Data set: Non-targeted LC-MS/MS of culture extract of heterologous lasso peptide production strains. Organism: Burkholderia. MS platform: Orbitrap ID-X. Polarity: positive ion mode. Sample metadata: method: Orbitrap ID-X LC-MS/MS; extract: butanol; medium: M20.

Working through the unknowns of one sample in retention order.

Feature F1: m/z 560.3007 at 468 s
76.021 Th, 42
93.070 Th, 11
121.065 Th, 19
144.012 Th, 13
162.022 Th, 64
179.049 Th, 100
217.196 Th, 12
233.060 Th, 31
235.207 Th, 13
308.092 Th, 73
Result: Ion C26H46N3O8S+, likely [M+H]+ of C26H45N3O8S; structure open.
Fragment ions: 217.196 = C16H25+; 162.022 = C5H8NO3S+; 144.012 = C5H6NO2S+; 121.065 = C8H9O+; 93.070 = C7H9+; 76.021 = C2H6NS+

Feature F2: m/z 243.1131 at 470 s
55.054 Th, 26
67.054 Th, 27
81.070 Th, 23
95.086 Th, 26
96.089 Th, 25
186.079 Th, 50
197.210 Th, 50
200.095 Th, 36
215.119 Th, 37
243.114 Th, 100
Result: Ion formula probably C14H15N2O2+.
Fragment ions: 243.114 = C14H15N2O2+ (precursor); 215.119 = C13H15N2O+; 200.095 = C12H12N2O+•; 186.079 = C11H10N2O+•; 95.086 = C7H11+; 81.070 = C6H9+; 67.054 = C5H7+; 55.054 = C4H7+

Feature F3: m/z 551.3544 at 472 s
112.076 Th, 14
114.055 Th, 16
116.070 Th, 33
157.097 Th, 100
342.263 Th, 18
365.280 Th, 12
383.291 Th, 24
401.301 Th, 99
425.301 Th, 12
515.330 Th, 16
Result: Fragments with one fitting formula: 157.097 C7H13N2O2+, 116.070 C5H10NO2+, 114.055 C5H8NO2+. Ranked ion formulas (unconfirmed): C30H51N2O5S+ 0.18. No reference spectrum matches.

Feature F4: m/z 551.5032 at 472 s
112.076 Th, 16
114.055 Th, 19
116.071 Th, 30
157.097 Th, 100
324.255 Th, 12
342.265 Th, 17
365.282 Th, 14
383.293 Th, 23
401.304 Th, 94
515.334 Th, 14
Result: Fragments with one fitting formula: 157.097 C7H13N2O2+, 116.071 C5H10NO2+, 114.055 C5H8NO2+. Formula: undetermined. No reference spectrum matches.

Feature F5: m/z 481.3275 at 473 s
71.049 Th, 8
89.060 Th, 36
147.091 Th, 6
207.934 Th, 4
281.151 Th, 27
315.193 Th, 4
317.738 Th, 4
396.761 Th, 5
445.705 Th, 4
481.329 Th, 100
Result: Fragments with one fitting formula: 147.091 C9H11N2+, 89.060 C4H9O2+, 71.049 C4H7O+. Commonly read as 89.060 (polyethylene glycol unit), though other structures fit. Formula: undetermined. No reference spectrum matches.

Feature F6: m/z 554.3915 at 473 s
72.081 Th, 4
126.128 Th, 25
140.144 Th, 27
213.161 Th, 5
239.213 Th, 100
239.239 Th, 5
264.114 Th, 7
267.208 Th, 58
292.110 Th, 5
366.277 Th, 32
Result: Fragments with one fitting formula: 140.144 C9H18N+, 126.128 C8H16N+. Formula: undetermined. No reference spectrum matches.

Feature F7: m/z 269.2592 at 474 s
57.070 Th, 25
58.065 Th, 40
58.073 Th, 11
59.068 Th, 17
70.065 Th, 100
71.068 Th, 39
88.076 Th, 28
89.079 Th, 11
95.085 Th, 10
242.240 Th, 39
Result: Ion C16H33N2O+, likely [M+H]+ of C16H32N2O; structure open.
Fragment ions: 95.085 = C7H11+; 88.076 = C4H10NO+; 70.065 = C4H8N+; 58.065 = C3H8N+; 57.070 = C4H9+
Chance of each structure for C16H32N2O [M+H]+: 2-(2-undecyl-4,5-dihydroimidazol-1-yl)ethanol, CCCCCCCCCCCC1=NCCN1CCO (0.14); none of these (0.86)

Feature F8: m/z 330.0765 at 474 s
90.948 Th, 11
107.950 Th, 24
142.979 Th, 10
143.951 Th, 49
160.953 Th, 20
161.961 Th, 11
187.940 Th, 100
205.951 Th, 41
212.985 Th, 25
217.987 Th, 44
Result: Probably not a sample metabolite as such: iron adduct ion, FeC13H22O6+.

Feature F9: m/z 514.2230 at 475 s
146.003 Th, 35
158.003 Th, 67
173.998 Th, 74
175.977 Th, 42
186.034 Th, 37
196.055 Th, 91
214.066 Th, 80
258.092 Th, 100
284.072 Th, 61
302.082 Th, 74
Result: Ranked ion formulas (unconfirmed): C23H36N3O8S+ 0.12. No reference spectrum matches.

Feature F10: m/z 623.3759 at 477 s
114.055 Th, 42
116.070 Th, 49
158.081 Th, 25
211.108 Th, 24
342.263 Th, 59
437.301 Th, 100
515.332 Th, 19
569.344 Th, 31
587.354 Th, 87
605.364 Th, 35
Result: Losses from the precursor: H2O to 605.364, 2 H2O to 587.354, 3 H2O to 569.344. Fragments with one fitting formula: 116.070 C5H10NO2+, 114.055 C5H8NO2+. Formula: undetermined. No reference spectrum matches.

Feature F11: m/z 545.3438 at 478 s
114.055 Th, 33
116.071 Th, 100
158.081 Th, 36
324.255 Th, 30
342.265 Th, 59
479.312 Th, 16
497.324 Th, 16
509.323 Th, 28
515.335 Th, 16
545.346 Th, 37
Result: Losses from the precursor: 2 H2O to 509.323. Ranked ion formulas (unconfirmed): C27H49N2O9+ 0.77. Top candidate: [M+H]+ of C27H48N2O9. Under C27H49N2O9+: peaks explained: 515.335 C26H47N2O8+, 509.323 C27H45N2O7+, 497.324 C26H45N2O7+, 479.312 C26H43N2O6+, 342.265 C19H36NO4+, 324.255 C19H34NO3+, 158.081 C7H12NO3+, 116.071 C5H10NO2+, 114.055 C5H8NO2+. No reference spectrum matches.

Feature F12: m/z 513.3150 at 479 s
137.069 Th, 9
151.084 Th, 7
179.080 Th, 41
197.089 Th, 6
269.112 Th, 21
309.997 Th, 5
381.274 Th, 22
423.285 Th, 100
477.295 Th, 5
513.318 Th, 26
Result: Ion C24H46N2NaO8+, likely [M+Na]+ of C24H46N2O8; structure open. Another ion of the same compound would help confirm this.
Fragment ions: 513.318 = C24H46N2NaO8+ (precursor); 423.285 = C23H39N2O5+; 381.274 = C21H37N2O4+; 197.089 = C7H14N2NaO3+; 179.080 = C7H12N2NaO2+; 151.084 = C6H12N2NaO+; 137.069 = C5H10N2NaO+

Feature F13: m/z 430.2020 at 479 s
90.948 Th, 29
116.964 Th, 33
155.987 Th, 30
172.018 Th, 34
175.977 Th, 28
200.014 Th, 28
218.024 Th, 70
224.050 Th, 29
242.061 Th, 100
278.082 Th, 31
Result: Ranked ion formulas (unconfirmed): C19H32N3O6S+ 0.31. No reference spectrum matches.

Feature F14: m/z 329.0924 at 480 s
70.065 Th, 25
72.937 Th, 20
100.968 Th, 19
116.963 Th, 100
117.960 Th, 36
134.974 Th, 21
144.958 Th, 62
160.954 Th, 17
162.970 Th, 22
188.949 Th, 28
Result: Fragments with one fitting formula: 70.065 C4H8N+. Commonly read as 70.065 (proline immonium), though other structures fit. Ranked ion formulas (unconfirmed): C12H17N4O5S+ 0.19. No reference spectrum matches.

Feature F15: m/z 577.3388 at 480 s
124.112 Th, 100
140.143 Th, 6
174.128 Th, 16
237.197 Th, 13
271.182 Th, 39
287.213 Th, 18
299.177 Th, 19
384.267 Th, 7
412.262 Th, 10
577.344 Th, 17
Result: Fragments with one fitting formula: 174.128 C12H16N+, 140.143 C9H18N+, 124.112 C8H14N+. Formula: undetermined. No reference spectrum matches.

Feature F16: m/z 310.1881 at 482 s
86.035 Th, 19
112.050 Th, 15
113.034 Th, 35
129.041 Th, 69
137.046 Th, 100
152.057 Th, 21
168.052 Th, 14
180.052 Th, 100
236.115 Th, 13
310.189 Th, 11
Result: Ion formula probably C14H24N5O3+.
Fragment ions: 310.189 = C14H24N5O3+ (precursor); 236.115 = C10H14N5O2+; 180.052 = C6H6N5O2+; 168.052 = C5H6N5O2+; 152.057 = C5H6N5O+; 137.046 = C5H5N4O+; 113.034 = C4H5N2O2+; 112.050 = C4H6N3O+

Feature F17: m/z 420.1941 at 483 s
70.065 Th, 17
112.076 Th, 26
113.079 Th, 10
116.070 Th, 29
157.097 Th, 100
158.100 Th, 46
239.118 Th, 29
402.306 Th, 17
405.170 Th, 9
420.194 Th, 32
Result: Fragments with one fitting formula: 157.097 C7H13N2O2+, 116.070 C5H10NO2+, 70.065 C4H8N+. Commonly read as 70.065 (proline immonium), though other structures fit. Formula: undetermined. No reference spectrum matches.

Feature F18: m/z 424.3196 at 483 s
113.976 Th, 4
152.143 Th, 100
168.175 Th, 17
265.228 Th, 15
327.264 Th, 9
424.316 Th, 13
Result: Fragments with one fitting formula: 168.175 C11H22N+, 152.143 C10H18N+. Ranked ion formulas (unconfirmed): C23H42N3O4+ 0.13. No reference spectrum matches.

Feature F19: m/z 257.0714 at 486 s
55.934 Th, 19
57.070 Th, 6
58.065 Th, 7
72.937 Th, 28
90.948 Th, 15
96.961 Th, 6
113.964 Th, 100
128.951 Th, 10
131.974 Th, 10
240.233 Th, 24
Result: Probably not a sample metabolite as such: iron adduct ion, FeC10H19NO3+.

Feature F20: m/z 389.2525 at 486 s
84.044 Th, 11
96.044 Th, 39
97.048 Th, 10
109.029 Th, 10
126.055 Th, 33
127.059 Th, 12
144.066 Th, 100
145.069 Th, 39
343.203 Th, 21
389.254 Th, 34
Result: Ion formula probably C18H38NaO7+. Another ion of the same compound would help confirm this. Much of the strong signal is not assigned to this ion.

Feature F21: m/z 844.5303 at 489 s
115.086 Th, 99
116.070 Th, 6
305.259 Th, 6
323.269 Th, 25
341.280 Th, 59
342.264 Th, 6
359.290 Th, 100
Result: Fragments with one fitting formula: 116.070 C5H10NO2+, 115.086 C5H11N2O+. Formula: undetermined. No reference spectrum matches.

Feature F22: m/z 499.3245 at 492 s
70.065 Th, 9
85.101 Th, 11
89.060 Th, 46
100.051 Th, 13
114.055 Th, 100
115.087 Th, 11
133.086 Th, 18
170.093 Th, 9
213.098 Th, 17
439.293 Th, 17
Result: Fragments with one fitting formula: 133.086 C6H13O3+, 115.087 C5H11N2O+, 114.055 C5H8NO2+, 100.051 C3H6N3O+, 89.060 C4H9O2+, 85.101 C6H13+, 70.065 C4H8N+. Commonly read as 133.086 (polyethylene glycol unit), 89.060 (polyethylene glycol unit), though other structures fit. Ranked ion formulas (unconfirmed): C23H43N6O6+ 0.12. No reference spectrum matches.

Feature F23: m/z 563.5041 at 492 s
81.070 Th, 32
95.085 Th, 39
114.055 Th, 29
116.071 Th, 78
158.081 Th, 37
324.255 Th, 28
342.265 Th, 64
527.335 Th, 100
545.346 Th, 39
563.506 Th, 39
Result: Composition C36H67O4+; not identified further. This scan alone may not settle the call. Much of the strong signal is not assigned to this ion.

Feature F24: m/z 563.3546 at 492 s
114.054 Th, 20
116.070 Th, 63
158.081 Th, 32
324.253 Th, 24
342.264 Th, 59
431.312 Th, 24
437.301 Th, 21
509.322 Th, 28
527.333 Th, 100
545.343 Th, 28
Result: Losses from the precursor: H2O to 545.343, 2 H2O to 527.333, 3 H2O to 509.322, C5H8O4 to 431.312. Ranked ion formulas (unconfirmed): C27H51N2O10+ 0.81. Top candidate: [M+H]+ of C27H50N2O10. Under C27H51N2O10+: assigned ions: 545.343 C27H49N2O9+, 527.333 C27H47N2O8+, 509.322 C27H45N2O7+, 437.301 C24H41N2O5+, 431.312 C22H43N2O6+, 342.264 C19H36NO4+, 324.253 C19H34NO3+, 158.081 C7H12NO3+, 116.070 C5H10NO2+, 114.054 C5H8NO2+. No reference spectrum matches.

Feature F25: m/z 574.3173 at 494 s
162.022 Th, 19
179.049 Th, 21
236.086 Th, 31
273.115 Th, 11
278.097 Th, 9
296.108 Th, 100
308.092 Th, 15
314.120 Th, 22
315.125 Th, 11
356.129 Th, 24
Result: Ranked ion formulas (unconfirmed): C27H48N3O8S+ 0.23. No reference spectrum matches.

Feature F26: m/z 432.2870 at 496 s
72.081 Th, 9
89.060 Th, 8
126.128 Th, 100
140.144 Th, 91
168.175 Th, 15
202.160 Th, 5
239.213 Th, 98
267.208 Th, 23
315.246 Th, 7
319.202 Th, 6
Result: Ion C24H38N3O4+, likely [M+H]+ of C24H37N3O4; structure open. Class: Carboxylic acids and derivatives.
Fragment ions: 319.202 = C18H27N2O3+; 267.208 = C15H27N2O2+; 239.213 = C14H27N2O+; 202.160 = C14H20N+; 168.175 = C11H22N+; 140.144 = C9H18N+; 126.128 = C8H16N+; 72.081 = C4H10N+
Chance of each structure for C24H37N3O4 [M+H]+: CC(C)CC1NC(C(C)C)N(C(C(=O)NC(Cc2ccccc2)C(=O)O)C(C)C)C1=O (in silico) (0.11); none of these (0.89)

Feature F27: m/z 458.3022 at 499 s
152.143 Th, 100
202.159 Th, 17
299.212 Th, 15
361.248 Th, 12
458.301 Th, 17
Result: Ion C26H40N3O4+, likely [M+H]+ of C26H39N3O4; structure open. Class: Carboxylic acids and derivatives.
Fragment ions: 458.301 = C26H40N3O4+ (precursor); 361.248 = C21H33N2O3+; 299.212 = C19H27N2O+; 202.159 = C14H20N+; 152.143 = C10H18N+

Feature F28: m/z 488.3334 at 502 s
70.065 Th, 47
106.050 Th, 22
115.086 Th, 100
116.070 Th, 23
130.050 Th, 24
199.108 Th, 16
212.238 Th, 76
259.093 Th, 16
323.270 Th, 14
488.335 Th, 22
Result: Ion C24H46N3O7+, likely [M+H]+ of C24H45N3O7; structure open.
Fragment ions: 488.335 = C24H46N3O7+ (precursor); 323.270 = C19H35N2O2+; 259.093 = C10H15N2O6+; 212.238 = C14H30N+; 199.108 = C9H15N2O3+; 130.050 = C5H8NO3+; 116.070 = C5H10NO2+; 115.086 = C5H11N2O+; 106.050 = C3H8NO3+; 70.065 = C4H8N+

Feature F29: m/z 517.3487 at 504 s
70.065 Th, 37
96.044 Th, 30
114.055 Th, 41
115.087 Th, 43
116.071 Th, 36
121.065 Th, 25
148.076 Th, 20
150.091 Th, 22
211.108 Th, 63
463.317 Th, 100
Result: Ion C26H49N2O8+, likely [M+H]+ of C26H48N2O8; structure open.
Fragment ions: 463.317 = C26H43N2O5+; 211.108 = C10H15N2O3+; 150.091 = C9H12NO+; 148.076 = C9H10NO+; 121.065 = C8H9O+; 116.071 = C5H10NO2+; 115.087 = C5H11N2O+; 114.055 = C5H8NO2+; 96.044 = C5H6NO+; 70.065 = C4H8N+

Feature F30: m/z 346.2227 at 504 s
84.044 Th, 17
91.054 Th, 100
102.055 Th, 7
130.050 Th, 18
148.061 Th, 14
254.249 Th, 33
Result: Ion formula probably C17H32NO6+. The call may need more than this one scan.
Fragment ions: 91.054 = C7H7+
